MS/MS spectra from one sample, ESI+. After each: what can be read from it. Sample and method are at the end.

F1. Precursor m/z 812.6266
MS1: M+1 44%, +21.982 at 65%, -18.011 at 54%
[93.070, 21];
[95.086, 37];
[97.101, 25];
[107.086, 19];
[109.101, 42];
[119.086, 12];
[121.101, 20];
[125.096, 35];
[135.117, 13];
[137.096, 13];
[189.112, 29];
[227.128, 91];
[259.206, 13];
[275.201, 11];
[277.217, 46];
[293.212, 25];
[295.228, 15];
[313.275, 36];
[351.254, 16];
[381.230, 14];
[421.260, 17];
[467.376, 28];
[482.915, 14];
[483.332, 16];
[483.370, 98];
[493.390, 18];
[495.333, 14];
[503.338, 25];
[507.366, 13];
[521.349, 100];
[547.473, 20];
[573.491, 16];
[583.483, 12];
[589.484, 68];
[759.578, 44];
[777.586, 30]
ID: Tentative composition C46H86NO10+. It comes off at 275 s. Collision energy 35.
Peak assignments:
  93.070 C7H9+
  95.086 C7H11+
  97.101 C7H13+
  107.086 C8H11+
  109.101 C8H13+
  119.086 C9H11+
  125.096 C8H13O+
  137.096 C9H13O+
  189.112 C9H17O4+
  227.128 C12H19O4+
  259.206 C18H27O+
  275.201 C18H27O2+
  277.217 C18H29O2+
  293.212 C18H29O3+
  295.228 C18H31O3+
  313.275 C19H37O3+
  351.254 C21H35O4+
  381.230 C24H31NO3+•
  421.260 C24H37O6+
  483.332 C27H47O7+
  483.370 C28H51O6+
  493.390 C30H53O5+
  495.333 C28H47O7+
  547.473 C35H63O4+
  573.491 C37H65O4+
  589.484 C37H65O5+
  759.578 C46H79O8+ (2 H2O + NH3 lost)
  777.586 C46H81O9+ (H2O + NH3 lost)

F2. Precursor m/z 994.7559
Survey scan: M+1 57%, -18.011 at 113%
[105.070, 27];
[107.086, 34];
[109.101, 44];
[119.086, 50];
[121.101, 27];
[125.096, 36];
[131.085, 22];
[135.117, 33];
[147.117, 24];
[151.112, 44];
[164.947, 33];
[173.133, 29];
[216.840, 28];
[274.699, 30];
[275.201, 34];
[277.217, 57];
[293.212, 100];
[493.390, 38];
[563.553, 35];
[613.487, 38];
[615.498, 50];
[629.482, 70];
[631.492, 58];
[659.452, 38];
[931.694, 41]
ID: Low-mass fragments fit 173.133 C13H17+, 151.112 C10H15O+, 147.117 C11H15+, 131.085 C10H11+, 125.096 C8H13O+, 119.086 C9H11+, 109.101 C8H13+, 107.086 C8H11+, 105.070 C8H9+. Formula: undetermined. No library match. It comes off at 275 s. Collision energy 35.

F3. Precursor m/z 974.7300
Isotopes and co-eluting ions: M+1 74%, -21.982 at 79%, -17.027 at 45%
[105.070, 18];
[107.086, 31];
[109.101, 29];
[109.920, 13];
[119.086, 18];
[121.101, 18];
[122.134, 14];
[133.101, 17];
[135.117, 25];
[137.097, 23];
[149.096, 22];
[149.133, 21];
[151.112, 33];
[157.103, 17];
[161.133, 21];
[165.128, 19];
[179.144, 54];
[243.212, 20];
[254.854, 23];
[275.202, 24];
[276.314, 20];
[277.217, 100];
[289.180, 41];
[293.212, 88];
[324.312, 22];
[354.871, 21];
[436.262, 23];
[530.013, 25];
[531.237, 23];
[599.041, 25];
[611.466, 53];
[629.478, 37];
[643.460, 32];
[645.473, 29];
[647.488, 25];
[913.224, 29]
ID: Low-mass fragments fit 165.128 C11H17O+, 161.133 C12H17+, 151.112 C10H15O+, 149.133 C11H17+, 149.096 C10H13O+, 137.097 C9H13O+, 133.101 C10H13+, 119.086 C9H11+, 109.101 C8H13+, 107.086 C8H11+, 105.070 C8H9+. Formula: undetermined. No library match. It comes off at 275 s. Collision energy 35.

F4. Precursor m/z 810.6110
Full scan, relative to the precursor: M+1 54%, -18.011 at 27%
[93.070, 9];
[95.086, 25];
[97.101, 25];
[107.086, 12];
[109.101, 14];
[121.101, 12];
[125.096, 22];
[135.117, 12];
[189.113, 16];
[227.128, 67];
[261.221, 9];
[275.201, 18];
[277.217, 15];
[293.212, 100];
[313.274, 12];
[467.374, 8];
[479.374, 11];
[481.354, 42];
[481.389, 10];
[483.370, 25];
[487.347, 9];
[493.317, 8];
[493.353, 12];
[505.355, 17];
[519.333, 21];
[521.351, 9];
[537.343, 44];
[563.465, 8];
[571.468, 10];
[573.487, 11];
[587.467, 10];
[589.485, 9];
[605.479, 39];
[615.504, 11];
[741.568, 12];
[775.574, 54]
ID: Neutral losses: H2O + NH3 to 775.574. Low-mass fragments fit 125.096 C8H13O+, 109.101 C8H13+, 107.086 C8H11+, 97.101 C7H13+, 95.086 C7H11+, 93.070 C7H9+. Formula: undetermined. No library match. It comes off at 276 s. Collision energy 35.

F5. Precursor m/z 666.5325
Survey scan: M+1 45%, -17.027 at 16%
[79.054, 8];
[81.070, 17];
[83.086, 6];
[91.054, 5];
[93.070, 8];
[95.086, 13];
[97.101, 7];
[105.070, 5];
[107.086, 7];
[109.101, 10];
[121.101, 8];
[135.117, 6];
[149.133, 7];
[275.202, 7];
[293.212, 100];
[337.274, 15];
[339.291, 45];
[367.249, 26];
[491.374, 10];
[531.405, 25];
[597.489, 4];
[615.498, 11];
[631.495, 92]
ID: Ion C39H72NO7+, likely [M+NH4]+ of C39H68O7; structure open. It comes off at 275 s. Collision energy 35.
Peak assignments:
  79.054 C6H7+
  81.070 C6H9+
  83.086 C6H11+
  91.054 C7H7+
  93.070 C7H9+
  95.086 C7H11+
  97.101 C7H13+
  105.070 C8H9+
  107.086 C8H11+
  109.101 C8H13+
  149.133 C11H17+
  275.202 C18H27O2+
  293.212 C18H29O3+
  337.274 C21H37O3+
  339.291 C21H39O3+
  367.249 C21H35O5+
  491.374 C30H51O5+
  631.495 C39H67O6+ (H2O + NH3 lost)

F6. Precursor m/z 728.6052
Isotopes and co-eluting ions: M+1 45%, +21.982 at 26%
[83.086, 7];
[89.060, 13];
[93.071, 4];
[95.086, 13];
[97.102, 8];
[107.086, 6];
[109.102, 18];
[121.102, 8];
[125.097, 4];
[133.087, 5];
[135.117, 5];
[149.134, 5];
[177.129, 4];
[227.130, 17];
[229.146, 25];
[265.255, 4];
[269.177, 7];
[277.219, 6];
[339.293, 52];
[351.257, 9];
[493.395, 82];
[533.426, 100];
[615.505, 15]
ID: Tentative composition C42H82NO8+. This spectrum alone may not be enough to confirm it. It comes off at 275 s. Collision energy 35.

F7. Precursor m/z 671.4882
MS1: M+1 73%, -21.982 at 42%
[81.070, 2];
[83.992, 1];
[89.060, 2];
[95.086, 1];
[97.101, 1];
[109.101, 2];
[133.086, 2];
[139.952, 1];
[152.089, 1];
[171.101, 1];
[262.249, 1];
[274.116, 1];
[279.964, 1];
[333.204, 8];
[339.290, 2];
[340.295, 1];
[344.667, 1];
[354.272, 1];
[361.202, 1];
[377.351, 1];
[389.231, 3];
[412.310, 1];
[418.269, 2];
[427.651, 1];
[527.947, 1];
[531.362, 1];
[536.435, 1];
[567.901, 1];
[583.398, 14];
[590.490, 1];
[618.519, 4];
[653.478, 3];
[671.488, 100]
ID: Tentative composition C39H68NaO7+. It comes off at 276 s. Collision energy 35.
Peak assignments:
  81.070 C6H9+
  95.086 C7H11+
  97.101 C7H13+
  109.101 C8H13+
  171.101 C9H15O3+
  333.204 C18H30NaO4+
  339.290 C21H39O3+
  361.202 C21H29O5+
  418.269 C23H39NaO5+•
  583.398 C34H56NaO6+ (C5H12O lost)
  653.478 C39H66NaO6+ (H2O lost)
  671.488 precursor

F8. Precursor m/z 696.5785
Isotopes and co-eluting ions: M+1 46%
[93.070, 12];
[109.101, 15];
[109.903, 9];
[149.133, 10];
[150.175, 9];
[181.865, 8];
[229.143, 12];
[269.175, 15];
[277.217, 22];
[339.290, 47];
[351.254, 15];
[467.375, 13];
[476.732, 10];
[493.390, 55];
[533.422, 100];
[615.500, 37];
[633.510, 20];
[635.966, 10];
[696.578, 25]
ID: Tentative composition C41H78NO7+. This scan alone may not settle the call. It comes off at 277 s. Collision energy 35.
Peak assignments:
  93.070 C7H9+
  109.101 C8H13+
  149.133 C11H17+
  229.143 C12H21O4+
  269.175 C15H25O4+
  277.217 C18H29O2+
  339.290 C21H39O3+
  351.254 C21H35O4+
  467.375 C28H51O5+
  493.390 C30H53O5+
  615.500 C39H67O5+ (C2H11NO2 lost)
  633.510 C39H69O6+ (C2H9NO lost)
  696.578 precursor

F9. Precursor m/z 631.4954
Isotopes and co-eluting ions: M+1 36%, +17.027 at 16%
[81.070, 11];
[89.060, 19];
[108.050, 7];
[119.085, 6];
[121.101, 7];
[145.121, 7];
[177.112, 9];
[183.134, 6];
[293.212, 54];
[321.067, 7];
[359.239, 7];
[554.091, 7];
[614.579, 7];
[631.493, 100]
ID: Low-mass fragments fit 119.085 C9H11+, 89.060 C4H9O2+, 81.070 C6H9+. Possible markers: 89.060 (polyethylene glycol unit). Formula: undetermined. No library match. It comes off at 275 s. Collision energy 35.

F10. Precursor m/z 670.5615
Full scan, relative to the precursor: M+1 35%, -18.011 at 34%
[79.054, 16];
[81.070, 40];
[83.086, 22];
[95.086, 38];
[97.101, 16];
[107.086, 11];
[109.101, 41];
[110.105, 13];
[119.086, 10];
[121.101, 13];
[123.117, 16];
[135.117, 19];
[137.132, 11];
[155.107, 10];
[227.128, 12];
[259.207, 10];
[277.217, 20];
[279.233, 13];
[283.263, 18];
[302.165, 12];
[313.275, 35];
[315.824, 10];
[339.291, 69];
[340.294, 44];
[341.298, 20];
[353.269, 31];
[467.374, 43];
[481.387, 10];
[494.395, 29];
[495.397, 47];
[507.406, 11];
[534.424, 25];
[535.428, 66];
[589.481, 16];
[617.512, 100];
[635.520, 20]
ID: Tentative composition C39H76NO7+. It comes off at 277 s. Collision energy 35.
Peak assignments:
  79.054 C6H7+
  81.070 C6H9+
  83.086 C6H11+
  95.086 C7H11+
  97.101 C7H13+
  107.086 C8H11+
  109.101 C8H13+
  119.086 C9H11+
  123.117 C9H15+
  137.132 C10H17+
  155.107 C9H15O2+
  227.128 C12H19O4+
  259.207 C18H27O+
  277.217 C18H29O2+
  279.233 C18H31O2+
  283.263 C18H35O2+
  313.275 C19H37O3+
  339.291 C21H39O3+
  353.269 C21H37O4+
  467.374 C28H51O5+
  494.395 C30H54O5+•
  589.481 C37H65O5+ (C2H11NO2 lost)
  617.512 C39H69O5+ (2 H2O + NH3 lost)

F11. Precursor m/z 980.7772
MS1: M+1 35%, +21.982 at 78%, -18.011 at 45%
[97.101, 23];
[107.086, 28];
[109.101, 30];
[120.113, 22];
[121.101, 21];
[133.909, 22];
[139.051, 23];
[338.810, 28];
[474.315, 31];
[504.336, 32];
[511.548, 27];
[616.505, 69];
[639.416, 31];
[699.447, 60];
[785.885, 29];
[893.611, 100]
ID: Low-mass fragments fit 120.113 C4H14N3O+, 109.101 C8H13+, 107.086 C8H11+, 97.101 C7H13+. Formula: undetermined. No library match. It comes off at 276 s. Collision energy 35.

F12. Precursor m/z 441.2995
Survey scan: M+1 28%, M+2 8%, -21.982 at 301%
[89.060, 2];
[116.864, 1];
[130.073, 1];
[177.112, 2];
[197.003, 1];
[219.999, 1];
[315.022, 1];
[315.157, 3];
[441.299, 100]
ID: Tentative composition C26H42NaO4+. Likely class: Benzene and substituted derivatives. This scan alone may not settle the call. It comes off at 276 s. Collision energy 35.
Peak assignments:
  315.157 C17H24NaO4+
  441.299 precursor
Structure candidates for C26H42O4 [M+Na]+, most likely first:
  Diisononyl phthalate, CC(C)CCCCCCOC(=O)c1ccccc1C(=O)OCCCCCCC(C)C: 0.30
  Bis(3,5,5-trimethylhexyl) phthalate, CC(CCOC(=O)c1ccccc1C(=O)OCCC(C)CC(C)(C)C)CC(C)(C)C: 0.03
  other: 0.67

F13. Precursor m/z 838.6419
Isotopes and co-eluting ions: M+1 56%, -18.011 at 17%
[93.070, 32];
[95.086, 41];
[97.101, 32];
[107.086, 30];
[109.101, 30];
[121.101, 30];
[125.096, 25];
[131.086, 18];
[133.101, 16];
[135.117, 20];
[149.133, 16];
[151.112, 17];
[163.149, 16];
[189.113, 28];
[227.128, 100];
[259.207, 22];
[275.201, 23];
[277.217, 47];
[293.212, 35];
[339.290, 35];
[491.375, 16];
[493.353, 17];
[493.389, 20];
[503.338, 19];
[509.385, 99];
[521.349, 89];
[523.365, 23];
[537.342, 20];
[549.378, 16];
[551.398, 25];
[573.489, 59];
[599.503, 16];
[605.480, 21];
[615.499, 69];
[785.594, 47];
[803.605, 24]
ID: Neutral losses: H2O + NH3 to 803.605. Low-mass fragments fit 163.149 C12H19+, 151.112 C10H15O+, 149.133 C11H17+, 133.101 C10H13+, 131.086 C10H11+, 125.096 C8H13O+, 109.101 C8H13+, 107.086 C8H11+, 97.101 C7H13+, 95.086 C7H11+, 93.070 C7H9+. Formula: undetermined. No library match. It comes off at 276 s. Collision energy 35.

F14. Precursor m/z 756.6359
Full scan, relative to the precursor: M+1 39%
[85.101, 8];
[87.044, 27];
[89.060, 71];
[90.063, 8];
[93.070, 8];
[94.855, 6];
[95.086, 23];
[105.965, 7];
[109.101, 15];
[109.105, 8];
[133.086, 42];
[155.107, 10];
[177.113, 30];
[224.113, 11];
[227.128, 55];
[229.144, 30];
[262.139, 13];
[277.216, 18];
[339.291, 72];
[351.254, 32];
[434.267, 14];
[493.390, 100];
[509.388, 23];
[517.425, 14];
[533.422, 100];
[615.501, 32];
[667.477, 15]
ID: Tentative composition C44H86NO8+. This scan alone may not settle the call. It comes off at 277 s. Collision energy 35.
Peak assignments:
  85.101 C6H13+
  87.044 C4H7O2+
  93.070 C7H9+
  95.086 C7H11+
  109.101 C8H13+
  155.107 C9H15O2+
  224.113 C8H18NO6+
  227.128 C12H19O4+
  229.144 C12H21O4+
  277.216 C18H29O2+
  339.291 C21H39O3+
  351.254 C21H35O4+

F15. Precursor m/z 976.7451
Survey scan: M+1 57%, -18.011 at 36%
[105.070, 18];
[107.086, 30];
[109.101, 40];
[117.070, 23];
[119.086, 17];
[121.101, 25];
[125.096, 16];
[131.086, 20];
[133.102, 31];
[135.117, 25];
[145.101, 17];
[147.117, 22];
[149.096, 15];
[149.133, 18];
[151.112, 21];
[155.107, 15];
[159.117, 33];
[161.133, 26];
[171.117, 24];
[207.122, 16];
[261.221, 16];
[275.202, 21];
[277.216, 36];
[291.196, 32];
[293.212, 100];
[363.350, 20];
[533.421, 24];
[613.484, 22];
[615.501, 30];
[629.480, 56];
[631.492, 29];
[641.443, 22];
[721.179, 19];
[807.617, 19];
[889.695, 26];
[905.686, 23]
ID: Low-mass fragments fit 171.117 C13H15+, 159.117 C12H15+, 155.107 C9H15O2+, 151.112 C10H15O+, 149.133 C11H17+, 147.117 C11H15+, 145.101 C11H13+, 133.102 C10H13+, 131.086 C10H11+, 125.096 C8H13O+, 119.086 C9H11+, 117.070 C9H9+, 109.101 C8H13+, 107.086 C8H11+, 105.070 C8H9+. Formula: undetermined. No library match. It comes off at 274 s. Collision energy 35.

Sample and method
Organism: Homo sapiens
Acquired on: Obitrap ID-X Tribrid
Time: 2-10 days (fresh, pre-placement)
Decomposition stage: Fresh
Clinical group: deceased body donor
Method: reversed-phase C18, positive ESI, lipidomics
Material: tibial bone
Title: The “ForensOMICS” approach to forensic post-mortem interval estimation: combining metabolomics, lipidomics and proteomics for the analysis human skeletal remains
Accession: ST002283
